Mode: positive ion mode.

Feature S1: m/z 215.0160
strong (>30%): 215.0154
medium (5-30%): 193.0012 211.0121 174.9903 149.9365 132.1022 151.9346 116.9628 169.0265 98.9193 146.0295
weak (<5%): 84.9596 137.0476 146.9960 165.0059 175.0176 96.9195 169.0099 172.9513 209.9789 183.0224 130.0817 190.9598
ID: Losses from the precursor: CH2O2 to 169.0099. Elutes at 21 s.

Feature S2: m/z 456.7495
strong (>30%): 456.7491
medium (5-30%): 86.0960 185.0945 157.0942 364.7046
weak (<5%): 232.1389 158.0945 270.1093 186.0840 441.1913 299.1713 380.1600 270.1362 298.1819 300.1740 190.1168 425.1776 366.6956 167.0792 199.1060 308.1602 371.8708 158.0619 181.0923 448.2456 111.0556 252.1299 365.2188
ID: Not annotated. Elutes at 111 s.

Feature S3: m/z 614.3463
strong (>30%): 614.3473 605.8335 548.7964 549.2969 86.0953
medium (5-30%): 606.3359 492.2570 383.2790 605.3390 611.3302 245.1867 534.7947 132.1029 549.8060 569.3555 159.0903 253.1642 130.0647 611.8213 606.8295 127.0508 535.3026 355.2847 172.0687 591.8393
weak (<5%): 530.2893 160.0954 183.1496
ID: No annotation. Elutes at 143 s.

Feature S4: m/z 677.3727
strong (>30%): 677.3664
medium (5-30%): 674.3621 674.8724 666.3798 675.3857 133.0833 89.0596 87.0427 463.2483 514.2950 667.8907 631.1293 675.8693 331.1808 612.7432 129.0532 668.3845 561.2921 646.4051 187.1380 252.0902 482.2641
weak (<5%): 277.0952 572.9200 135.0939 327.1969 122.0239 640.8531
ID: Not annotated. Elutes at 143 s.

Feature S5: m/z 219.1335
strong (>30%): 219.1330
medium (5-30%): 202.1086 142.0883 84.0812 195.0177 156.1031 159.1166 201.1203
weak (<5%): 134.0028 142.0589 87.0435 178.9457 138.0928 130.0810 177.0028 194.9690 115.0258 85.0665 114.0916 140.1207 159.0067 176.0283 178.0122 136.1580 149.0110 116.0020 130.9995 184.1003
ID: Likely formula C9H18N2O4 ([M+H]+, ion C9H19N2O4+). Elutes at 145 s.

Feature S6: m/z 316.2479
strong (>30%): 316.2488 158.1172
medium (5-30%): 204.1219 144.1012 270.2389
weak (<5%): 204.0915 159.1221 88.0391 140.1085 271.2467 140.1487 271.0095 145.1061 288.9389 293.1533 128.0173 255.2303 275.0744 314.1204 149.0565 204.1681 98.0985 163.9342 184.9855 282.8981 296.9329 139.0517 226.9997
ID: Ion formula C17H34NO4+; adduct and structure open. A better scan would help confirm this. Estimated probability 0.94. Elutes at 177 s.
Assigned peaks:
  316.2488: C17H34NO4+ precursor
  204.1219: C9H18NO4+ (loss of C8H16)
  158.1172: C8H16NO2+ (loss of C9H18O2)
  144.1012: C7H14NO2+ (loss of C10H20O2)
  88.0391: C3H6NO2+

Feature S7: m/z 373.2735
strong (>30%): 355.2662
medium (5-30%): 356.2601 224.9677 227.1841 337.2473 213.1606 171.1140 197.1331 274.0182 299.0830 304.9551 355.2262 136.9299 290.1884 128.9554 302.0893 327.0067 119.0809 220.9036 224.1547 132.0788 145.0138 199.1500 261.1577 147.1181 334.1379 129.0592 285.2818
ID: Ion formula C24H37O3+; adduct and structure open. Elutes at 187 s.

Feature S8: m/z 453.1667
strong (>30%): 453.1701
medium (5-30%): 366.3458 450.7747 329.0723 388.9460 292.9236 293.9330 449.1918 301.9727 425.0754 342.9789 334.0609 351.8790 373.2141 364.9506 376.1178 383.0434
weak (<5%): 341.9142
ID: Ion formula probably C24H30KO6+. This ion alone may not settle the call. Elutes at 219 s.

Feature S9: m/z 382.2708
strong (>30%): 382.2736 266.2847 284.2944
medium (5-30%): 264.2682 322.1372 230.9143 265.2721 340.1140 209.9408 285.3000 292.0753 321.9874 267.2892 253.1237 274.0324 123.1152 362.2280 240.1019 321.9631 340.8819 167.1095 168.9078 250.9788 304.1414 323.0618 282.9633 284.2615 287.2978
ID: Ion formula probably C18H41NO5P+. Elutes at 227 s.

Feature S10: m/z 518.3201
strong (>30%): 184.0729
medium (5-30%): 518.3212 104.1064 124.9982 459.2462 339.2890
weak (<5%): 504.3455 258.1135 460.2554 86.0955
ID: Likely formula C26H48NO7P ([M+H]+, ion C26H49NO7P+). Likely class: Glycerophospholipids. Estimated probability 0.86. Elutes at 280 s.
Assigned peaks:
  518.3212: C26H49NO7P+ precursor
  459.2462: C23H40O7P+ (loss of C3H9N)
  339.2890: C21H39O3+ (loss of C5H10NO4P)
  184.0729: C5H15NO4P+
  124.9982: C2H6O4P+
  104.1064: C5H14NO+

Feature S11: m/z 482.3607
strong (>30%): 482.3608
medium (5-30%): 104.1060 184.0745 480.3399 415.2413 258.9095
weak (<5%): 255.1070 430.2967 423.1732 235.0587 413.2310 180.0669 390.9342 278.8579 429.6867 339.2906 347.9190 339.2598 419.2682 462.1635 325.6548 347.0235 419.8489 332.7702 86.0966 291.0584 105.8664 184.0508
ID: Candidate ion formulas, none certain: C24H53NO6P+ 0.14. Elutes at 282 s.

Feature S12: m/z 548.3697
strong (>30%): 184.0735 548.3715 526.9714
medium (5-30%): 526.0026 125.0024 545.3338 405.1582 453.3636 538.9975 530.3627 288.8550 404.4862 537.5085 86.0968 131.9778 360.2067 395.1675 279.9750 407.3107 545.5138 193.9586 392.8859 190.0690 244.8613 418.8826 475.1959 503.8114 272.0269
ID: Tentatively the lipid LPC 20:2 (C28H54NO7P, [M+H]+). Estimated probability 0.58. Elutes at 299 s.
Assigned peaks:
  548.3715: C28H55NO7P+ precursor
  530.3627: C28H53NO6P+ (loss of H2O)
  184.0735: C5H15NO4P+
  86.0968: C5H12N+

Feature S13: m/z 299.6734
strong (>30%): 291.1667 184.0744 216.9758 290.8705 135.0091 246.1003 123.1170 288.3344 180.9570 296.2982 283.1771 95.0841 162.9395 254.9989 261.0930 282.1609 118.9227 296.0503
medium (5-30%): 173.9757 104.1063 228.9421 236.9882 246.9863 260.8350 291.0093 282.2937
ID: No confident match or formula. Elutes at 324 s.

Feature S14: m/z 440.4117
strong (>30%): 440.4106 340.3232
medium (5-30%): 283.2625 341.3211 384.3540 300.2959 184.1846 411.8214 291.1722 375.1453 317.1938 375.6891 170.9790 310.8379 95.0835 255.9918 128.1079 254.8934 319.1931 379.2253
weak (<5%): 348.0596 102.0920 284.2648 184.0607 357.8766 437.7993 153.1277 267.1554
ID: Ion formula probably C27H54NO3+. A better scan would help confirm this. Elutes at 329 s.

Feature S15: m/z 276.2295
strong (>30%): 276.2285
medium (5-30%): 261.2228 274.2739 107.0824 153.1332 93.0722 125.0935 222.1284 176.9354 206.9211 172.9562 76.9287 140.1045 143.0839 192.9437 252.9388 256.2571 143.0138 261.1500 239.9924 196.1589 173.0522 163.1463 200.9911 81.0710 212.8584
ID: Ion formula C16H31NNaO+; adduct and structure open. This ion alone may not settle the call. Some main peaks are unassigned, so the spectrum may be mixed. Elutes at 333 s.

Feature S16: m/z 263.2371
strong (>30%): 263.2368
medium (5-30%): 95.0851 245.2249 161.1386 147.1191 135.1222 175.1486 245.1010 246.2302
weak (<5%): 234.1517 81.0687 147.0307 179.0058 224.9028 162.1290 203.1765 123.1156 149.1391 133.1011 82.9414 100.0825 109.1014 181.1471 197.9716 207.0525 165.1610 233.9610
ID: Likely formula C18H30O ([M+H]+, ion C18H31O+). Elutes at 358 s.

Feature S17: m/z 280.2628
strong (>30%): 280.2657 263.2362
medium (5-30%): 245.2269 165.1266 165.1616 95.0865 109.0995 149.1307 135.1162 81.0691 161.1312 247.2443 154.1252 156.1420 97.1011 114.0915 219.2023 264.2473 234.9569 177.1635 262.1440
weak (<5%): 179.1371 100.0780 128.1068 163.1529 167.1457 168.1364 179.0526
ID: Candidate ion formulas, none certain: C18H34NO+ 0.80. Top candidate: [M+H]+ of C18H33NO. Assuming C18H34NO+: fragments: 263.2362 C18H31O+, 245.2269 C18H29+, 177.1635 C13H21+, 168.1364 C10H18NO+, 165.1266 C11H17O+, 149.1307 C11H17+, 135.1162 C10H15+, 128.1068 C7H14NO+, 114.0915 C6H12NO+, 109.0995 C8H13+, 97.1011 C7H13+, 95.0865 C7H11+, 81.0691 C6H9+. Losses from the precursor: NH3 to 263.2362. Elutes at 375 s.

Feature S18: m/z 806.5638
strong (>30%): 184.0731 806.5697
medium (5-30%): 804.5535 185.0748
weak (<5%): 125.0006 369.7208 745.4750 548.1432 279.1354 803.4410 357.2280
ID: Probably PC 38:6, C46H80NO8P, as [M+H]+. Estimated probability 0.85. Elutes at 413 s.
Assigned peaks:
  806.5697: C46H81NO8P+ precursor
  184.0731: C5H15NO4P+

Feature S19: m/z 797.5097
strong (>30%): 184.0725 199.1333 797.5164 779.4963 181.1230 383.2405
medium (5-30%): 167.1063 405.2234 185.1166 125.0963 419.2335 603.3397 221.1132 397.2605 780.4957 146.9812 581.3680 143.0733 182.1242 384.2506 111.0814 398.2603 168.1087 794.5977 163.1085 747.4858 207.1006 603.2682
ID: Losses from the precursor: H2O to 779.4963. Elutes at 592 s.

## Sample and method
Organism: Mus musculus
Mass spectrometer: maXis
Study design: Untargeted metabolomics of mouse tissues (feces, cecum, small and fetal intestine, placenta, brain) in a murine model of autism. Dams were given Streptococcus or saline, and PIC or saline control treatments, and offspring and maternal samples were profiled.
Study: CalTech murine model autism study
